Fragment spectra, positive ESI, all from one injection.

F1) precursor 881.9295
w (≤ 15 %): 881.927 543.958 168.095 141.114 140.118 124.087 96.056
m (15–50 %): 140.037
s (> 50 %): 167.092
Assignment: By mass alone: 141.114 C6H13N4+, 124.087 C6H10N3+. RT = 451 s

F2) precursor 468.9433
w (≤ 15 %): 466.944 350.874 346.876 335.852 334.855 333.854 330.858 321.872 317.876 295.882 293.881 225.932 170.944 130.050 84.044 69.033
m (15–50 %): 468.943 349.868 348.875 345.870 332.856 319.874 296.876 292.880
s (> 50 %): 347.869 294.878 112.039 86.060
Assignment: Reads as inorganic or metal-containing ion. RT = 462 s

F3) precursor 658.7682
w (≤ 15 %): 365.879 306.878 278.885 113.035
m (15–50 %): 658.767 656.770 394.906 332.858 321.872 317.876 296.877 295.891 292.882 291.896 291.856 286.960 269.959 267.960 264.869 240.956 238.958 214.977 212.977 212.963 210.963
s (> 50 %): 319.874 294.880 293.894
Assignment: Reads as inorganic or metal-containing ion. RT = 465 s

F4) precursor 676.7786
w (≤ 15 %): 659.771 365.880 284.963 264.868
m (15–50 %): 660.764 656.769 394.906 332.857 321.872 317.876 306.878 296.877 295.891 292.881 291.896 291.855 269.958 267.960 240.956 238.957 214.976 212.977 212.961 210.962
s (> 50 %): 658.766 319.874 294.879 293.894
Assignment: Reads as inorganic or metal-containing ion. RT = 467 s

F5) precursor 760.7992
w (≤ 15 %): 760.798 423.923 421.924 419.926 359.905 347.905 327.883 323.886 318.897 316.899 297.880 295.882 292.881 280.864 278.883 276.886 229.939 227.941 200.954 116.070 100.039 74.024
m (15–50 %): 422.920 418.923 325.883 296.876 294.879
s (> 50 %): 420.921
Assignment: By mass alone: 116.070 C5H10NO2+, 100.039 C4H6NO2+, 74.024 C2H4NO2+. RT = 483 s

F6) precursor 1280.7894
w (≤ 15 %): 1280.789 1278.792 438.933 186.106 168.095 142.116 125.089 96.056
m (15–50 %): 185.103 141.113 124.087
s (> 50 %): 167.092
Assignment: By mass alone: 141.113 C6H13N4+, 124.087 C6H10N3+. RT = 484 s

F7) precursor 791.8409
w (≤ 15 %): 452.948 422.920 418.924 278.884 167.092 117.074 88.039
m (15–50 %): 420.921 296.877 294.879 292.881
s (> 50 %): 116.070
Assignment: By mass alone: 116.070 C5H10NO2+, 88.039 C3H6NO2+. RT = 498 s

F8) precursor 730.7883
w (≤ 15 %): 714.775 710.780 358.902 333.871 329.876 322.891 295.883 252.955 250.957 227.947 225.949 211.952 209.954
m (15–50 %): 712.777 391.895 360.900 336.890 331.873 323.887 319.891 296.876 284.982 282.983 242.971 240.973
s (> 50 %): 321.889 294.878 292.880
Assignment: Losses from the precursor: H2O to 712.777, HF to 710.780. RT = 500 s

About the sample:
Organism or sample type: Suberea (sponge)
Setting: Solomon Islands
Extract: dichloromethane-methanol (1:1)
Method: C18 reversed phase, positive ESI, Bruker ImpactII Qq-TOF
Material: frozen sponge tissue
Title: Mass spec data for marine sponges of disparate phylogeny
